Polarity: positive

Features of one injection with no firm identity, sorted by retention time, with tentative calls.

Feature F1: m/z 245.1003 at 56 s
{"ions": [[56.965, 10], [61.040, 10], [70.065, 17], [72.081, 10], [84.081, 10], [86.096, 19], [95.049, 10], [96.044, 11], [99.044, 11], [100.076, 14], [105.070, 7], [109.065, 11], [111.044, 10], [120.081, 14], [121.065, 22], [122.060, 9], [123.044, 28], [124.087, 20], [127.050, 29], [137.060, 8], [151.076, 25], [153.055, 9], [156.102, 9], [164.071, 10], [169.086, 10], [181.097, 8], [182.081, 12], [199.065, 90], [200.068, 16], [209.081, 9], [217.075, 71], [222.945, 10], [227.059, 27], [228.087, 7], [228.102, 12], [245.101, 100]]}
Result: Low-mass fragments fit 153.055 C8H9O3+, 127.050 C5H7N2O2+, 124.087 C6H10N3+, 123.044 C7H7O2+, 122.060 C7H8NO+, 121.065 C8H9O+, 120.081 C8H10N+, 111.044 C6H7O2+, 109.065 C7H9O+, 105.070 C8H9+, 100.076 C5H10NO+, 99.044 C5H7O2+, 96.044 C5H6NO+, 95.049 C6H7O+, 86.096 C5H12N+, 84.081 C5H10N+, 72.081 C4H10N+, 70.065 C4H8N+. Often a marker: 120.081 (phenylalanine immonium), 86.096 (leucine or isoleucine immonium), 70.065 (proline immonium); isomers are possible.

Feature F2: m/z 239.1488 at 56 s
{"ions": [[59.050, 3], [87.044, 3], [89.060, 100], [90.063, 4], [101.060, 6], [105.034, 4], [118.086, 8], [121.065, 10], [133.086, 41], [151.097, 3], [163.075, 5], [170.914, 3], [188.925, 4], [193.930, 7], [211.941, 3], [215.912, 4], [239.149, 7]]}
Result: Tentatively pentaethylene glycol, OCCOCCOCCOCCOCCO (C10H22O6, [M+H]+).
Assigned peaks: m/z 239.149 C10H23O6+ precursor; m/z 133.086 C6H13O3+; m/z 121.065 C8H9O+; m/z 105.034 C7H5O+; m/z 101.060 C5H9O2+; m/z 89.060 C4H9O2+
Chance of each structure for C10H22O6 [M+H]+: pentaethylene glycol, OCCOCCOCCOCCOCCO, p=52%; something else, p=48%

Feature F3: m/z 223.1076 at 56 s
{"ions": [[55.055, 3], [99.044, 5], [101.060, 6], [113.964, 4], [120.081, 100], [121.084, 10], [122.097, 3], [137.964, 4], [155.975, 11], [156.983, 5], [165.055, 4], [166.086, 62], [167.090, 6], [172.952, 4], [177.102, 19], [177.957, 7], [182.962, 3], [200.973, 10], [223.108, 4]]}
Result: Likely Glycyl-phenylalanine, NCC(=O)NC(Cc1ccccc1)C(=O)O or a close isomer (C11H14N2O3, [M+H]+).
Assigned peaks: m/z 223.108 C11H15N2O3+ precursor; m/z 177.102 C10H13N2O+ (CH2O2 lost); m/z 166.086 C9H12NO2+ (C2H3NO lost); m/z 120.081 C8H10N+; m/z 101.060 C5H9O2+; m/z 99.044 C5H7O2+
Chance of each structure for C11H14N2O3 [M+H]+: Glycyl-phenylalanine, NCC(=O)NC(Cc1ccccc1)C(=O)O, p=87%; something else, p=13%

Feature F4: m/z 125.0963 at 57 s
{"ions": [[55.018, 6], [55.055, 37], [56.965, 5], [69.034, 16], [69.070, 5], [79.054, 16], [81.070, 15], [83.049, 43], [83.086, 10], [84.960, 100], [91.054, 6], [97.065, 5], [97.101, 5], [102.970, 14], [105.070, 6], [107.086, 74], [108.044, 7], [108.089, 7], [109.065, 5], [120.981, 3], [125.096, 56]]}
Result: Ion C8H13O+, likely [M+H]+ of C8H12O; structure open. Class: Organooxygen compounds.
Assigned peaks: m/z 125.096 C8H13O+ precursor; m/z 109.065 C7H9O+ (CH4 lost); m/z 107.086 C8H11+ (H2O lost); m/z 97.101 C7H13+ (CO lost); m/z 97.065 C6H9O+ (C2H4 lost); m/z 91.054 C7H7+ (CH6O lost); m/z 83.086 C6H11+ (C2H2O lost); m/z 83.049 C5H7O+ (C3H6 lost); m/z 81.070 C6H9+ (C2H4O lost); m/z 79.054 C6H7+ (C2H6O lost); m/z 69.070 C5H9+ (C3H4O lost); m/z 69.034 C4H5O+ (C4H8 lost); m/z 55.055 C4H7+ (C4H6O lost); m/z 55.018 C3H3O+ (C5H10 lost)

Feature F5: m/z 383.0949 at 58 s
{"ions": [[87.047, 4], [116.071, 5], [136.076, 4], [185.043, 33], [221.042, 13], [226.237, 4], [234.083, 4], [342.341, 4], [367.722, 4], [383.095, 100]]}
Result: Ion C15H20NaO10+, likely [M+Na]+ of C15H20O10; structure open.
Assigned peaks: m/z 383.095 C15H20NaO10+ precursor; m/z 221.042 C9H10NaO5+; m/z 185.043 C6H10NaO5+
Chance of each structure for C15H20O10 [M+Na]+: Benzoic acid + 1O, 2MeO, O-Hex, COc1cc(C(=O)OC2OC(CO)C(O)C(O)C2O)cc(OC)c1O, p=14%; COc1cc(C(=O)O)cc(CO)c1OC1OC(CO)C(O)C(O)C1O, p=7%; Glucosyringic acid, COc1cc(C(=O)O)cc(OC)c1OC1OC(CO)C(O)C(O)C1O, p=7%; COc1cc(C(=O)OC2OC(CO)C(O)C(O)C2O)cc(O)c1OC, p=5%; COc1cc(OC)c(OC2OC(CO)C(O)C(O)C2O)c(C(=O)O)c1, p=3%; something else, p=64%

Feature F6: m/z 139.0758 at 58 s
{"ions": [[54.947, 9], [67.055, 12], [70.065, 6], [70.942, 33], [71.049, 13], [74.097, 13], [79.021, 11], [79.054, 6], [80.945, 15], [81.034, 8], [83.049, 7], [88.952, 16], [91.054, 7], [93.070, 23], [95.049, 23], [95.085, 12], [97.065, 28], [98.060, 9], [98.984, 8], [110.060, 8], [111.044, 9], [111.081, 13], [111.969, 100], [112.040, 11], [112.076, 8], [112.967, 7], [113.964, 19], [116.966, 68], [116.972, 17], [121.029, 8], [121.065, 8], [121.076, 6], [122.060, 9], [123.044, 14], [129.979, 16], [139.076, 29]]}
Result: Tentative composition C8H11O2+. The call may need more than this one scan. Some main peaks are unassigned, so the spectrum may be mixed.

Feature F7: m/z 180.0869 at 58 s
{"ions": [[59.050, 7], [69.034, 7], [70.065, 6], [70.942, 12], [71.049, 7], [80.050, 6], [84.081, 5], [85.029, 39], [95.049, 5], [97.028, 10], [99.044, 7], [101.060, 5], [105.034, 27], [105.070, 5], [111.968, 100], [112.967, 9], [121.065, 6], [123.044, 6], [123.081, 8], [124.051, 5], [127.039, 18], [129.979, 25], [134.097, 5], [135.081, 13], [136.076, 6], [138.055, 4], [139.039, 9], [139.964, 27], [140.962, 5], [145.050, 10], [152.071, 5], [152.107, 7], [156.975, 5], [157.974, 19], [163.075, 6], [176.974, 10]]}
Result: Tentative composition C6H14NO5+. Some main peaks are unassigned, so the spectrum may be mixed.

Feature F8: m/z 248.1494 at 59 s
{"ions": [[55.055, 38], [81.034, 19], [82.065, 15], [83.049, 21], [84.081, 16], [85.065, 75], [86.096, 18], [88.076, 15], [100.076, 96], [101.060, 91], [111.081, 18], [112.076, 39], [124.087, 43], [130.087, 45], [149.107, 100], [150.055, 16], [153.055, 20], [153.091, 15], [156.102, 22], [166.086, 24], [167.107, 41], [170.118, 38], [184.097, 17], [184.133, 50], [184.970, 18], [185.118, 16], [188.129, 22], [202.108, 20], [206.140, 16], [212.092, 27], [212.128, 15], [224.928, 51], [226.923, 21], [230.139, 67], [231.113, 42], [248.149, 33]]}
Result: Ion C11H22NO5+, likely [M+H]+ of C11H21NO5; structure open.
Assigned peaks: m/z 248.149 C11H22NO5+ precursor; m/z 230.139 C11H20NO4+ (H2O lost); m/z 212.128 C11H18NO3+ (2 H2O lost); m/z 206.140 C9H20NO4+ (C2H2O lost); m/z 202.108 C9H16NO4+ (C2H6O lost); m/z 188.129 C9H18NO3+ (C2H4O2 lost); m/z 185.118 C10H17O3+ (CH5NO2 lost); m/z 184.133 C10H18NO2+ (CH2O2 + H2O lost); m/z 184.097 C9H14NO3+ (C2H8O2 lost); m/z 170.118 C9H16NO2+ (C2H6O3 lost); m/z 167.107 C10H15O2+ (CH7NO3 lost); m/z 166.086 C9H12NO2+ (C2H10O3 lost); m/z 156.102 C8H14NO2+ (C3H8O3 lost); m/z 153.091 C9H13O2+ (C2H9NO3 lost); m/z 153.055 C8H9O3+ (C3H13NO2 lost); m/z 150.055 C8H8NO2+ (C3H14O3 lost); m/z 130.087 C6H12NO2+; m/z 112.076 C6H10NO+; m/z 111.081 C7H11O+; m/z 101.060 C5H9O2+; m/z 100.076 C5H10NO+; m/z 88.076 C4H10NO+; m/z 86.096 C5H12N+; m/z 85.065 C5H9O+; m/z 84.081 C5H10N+; m/z 83.049 C5H7O+; m/z 82.065 C5H8N+; m/z 81.034 C5H5O+; m/z 55.055 C4H7+

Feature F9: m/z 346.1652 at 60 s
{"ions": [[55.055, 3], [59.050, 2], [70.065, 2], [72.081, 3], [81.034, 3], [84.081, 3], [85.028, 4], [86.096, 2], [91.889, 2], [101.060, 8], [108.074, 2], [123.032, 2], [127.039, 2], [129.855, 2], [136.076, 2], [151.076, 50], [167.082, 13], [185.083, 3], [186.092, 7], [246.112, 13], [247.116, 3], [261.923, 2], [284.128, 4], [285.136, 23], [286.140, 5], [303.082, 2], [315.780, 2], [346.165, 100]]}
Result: Tentative composition C19H24NO5+.
Assigned peaks: m/z 346.165 C19H24NO5+ precursor; m/z 285.136 C17H19NO3+•; m/z 284.128 C17H18NO3+ (C2H6O2 lost); m/z 246.112 C14H16NO3+; m/z 186.092 C12H12NO+; m/z 151.076 C9H11O2+; m/z 127.039 C6H7O3+; m/z 101.060 C5H9O2+; m/z 86.096 C5H12N+; m/z 85.028 C4H5O2+; m/z 84.081 C5H10N+; m/z 81.034 C5H5O+; m/z 72.081 C4H10N+; m/z 70.065 C4H8N+; m/z 59.050 C3H7O+; m/z 55.055 C4H7+

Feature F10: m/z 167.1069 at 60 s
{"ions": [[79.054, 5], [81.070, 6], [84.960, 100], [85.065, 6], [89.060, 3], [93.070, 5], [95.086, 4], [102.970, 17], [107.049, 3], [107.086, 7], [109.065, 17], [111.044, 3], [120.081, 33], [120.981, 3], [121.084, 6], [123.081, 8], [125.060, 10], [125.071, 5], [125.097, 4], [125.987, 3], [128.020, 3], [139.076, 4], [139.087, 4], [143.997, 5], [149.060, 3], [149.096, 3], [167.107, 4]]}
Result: Low-mass fragments fit 125.071 C6H9N2O+, 125.060 C7H9O2+, 123.081 C8H11O+, 120.081 C8H10N+, 109.065 C7H9O+, 107.086 C8H11+, 85.065 C5H9O+, 81.070 C6H9+. Often a marker: 120.081 (phenylalanine immonium); isomers are possible.

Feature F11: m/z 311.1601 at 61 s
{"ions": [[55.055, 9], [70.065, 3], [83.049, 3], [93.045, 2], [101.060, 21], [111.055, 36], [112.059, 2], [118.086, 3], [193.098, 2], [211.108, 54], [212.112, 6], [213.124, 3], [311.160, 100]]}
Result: Tentative composition C15H23N2O5+. A better scan would help confirm this.
Assigned peaks: m/z 311.160 C15H23N2O5+ precursor; m/z 213.124 C10H17N2O3+ (C5H6O2 lost); m/z 211.108 C10H15N2O3+; m/z 118.086 C5H12NO2+; m/z 111.055 C5H7N2O+; m/z 101.060 C5H9O2+; m/z 83.049 C5H7O+; m/z 70.065 C4H8N+; m/z 55.055 C4H7+

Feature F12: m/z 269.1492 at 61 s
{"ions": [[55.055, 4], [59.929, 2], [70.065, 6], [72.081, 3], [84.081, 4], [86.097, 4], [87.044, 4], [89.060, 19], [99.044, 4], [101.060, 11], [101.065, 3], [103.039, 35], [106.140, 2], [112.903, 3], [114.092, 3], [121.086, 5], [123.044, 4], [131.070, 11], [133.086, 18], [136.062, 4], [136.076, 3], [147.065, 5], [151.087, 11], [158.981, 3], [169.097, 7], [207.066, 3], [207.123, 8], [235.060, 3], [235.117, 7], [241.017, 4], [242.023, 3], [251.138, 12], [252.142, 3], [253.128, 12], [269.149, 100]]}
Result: Tentative composition C13H21N2O4+.
Assigned peaks: m/z 269.149 C13H21N2O4+ precursor; m/z 251.138 C13H19N2O3+ (H2O lost); m/z 169.097 C8H13N2O2+; m/z 151.087 C8H11N2O+; m/z 147.065 C6H11O4+; m/z 136.076 C8H10NO+; m/z 133.086 C6H13O3+; m/z 131.070 C6H11O3+; m/z 123.044 C7H7O2+; m/z 121.086 C5H13O3+; m/z 114.092 C6H12NO+; m/z 103.039 C4H7O3+; m/z 101.060 C5H9O2+; m/z 99.044 C5H7O2+; m/z 89.060 C4H9O2+; m/z 87.044 C4H7O2+; m/z 86.097 C5H12N+; m/z 84.081 C5H10N+; m/z 72.081 C4H10N+; m/z 70.065 C4H8N+; m/z 55.055 C4H7+

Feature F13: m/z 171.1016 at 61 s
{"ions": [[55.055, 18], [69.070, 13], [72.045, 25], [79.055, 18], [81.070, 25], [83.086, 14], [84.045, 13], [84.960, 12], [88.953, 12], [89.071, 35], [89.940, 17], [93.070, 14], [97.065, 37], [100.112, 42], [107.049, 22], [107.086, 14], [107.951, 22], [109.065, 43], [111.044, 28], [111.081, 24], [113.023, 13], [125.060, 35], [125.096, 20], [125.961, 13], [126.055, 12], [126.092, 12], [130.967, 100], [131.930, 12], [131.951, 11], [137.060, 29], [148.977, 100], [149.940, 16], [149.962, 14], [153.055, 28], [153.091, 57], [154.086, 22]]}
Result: Ion C9H15O3+, likely [M+H]+ of C9H14O3; structure open.

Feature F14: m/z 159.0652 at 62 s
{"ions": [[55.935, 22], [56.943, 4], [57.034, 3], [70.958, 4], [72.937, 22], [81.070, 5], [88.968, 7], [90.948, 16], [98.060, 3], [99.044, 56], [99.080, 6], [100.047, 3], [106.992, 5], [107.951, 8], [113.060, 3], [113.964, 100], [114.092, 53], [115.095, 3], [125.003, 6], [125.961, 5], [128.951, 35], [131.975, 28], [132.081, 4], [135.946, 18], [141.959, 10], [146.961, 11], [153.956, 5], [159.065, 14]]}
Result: Tentative composition C7H11O4+. Some main peaks are unassigned, so the spectrum may be mixed.

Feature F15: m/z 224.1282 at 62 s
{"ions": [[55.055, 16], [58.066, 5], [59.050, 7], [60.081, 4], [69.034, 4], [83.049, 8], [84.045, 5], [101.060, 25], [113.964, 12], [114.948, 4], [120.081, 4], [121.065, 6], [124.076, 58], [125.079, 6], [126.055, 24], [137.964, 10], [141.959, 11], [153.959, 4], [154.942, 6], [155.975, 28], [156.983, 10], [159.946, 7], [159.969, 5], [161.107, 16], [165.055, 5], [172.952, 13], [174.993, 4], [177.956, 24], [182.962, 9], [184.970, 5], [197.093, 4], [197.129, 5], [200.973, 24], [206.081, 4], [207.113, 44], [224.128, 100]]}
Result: The ion is C12H18NO3+.

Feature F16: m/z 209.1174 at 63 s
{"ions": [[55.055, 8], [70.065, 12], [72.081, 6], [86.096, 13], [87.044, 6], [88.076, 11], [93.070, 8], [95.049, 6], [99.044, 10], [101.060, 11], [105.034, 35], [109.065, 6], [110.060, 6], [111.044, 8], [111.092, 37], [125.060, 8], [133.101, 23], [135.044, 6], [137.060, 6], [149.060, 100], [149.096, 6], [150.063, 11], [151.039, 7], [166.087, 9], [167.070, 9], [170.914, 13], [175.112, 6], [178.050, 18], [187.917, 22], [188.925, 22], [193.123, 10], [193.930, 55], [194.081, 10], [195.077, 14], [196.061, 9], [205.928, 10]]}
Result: Low-mass fragments fit 166.087 C9H12NO2+, 149.096 C10H13O+, 133.101 C10H13+, 125.060 C7H9O2+, 111.044 C6H7O2+, 109.065 C7H9O+, 101.060 C5H9O2+, 99.044 C5H7O2+, 95.049 C6H7O+, 93.070 C7H9+, 88.076 C4H10NO+, 87.044 C4H7O2+, 86.096 C5H12N+, 72.081 C4H10N+, 70.065 C4H8N+, 55.055 C4H7+.
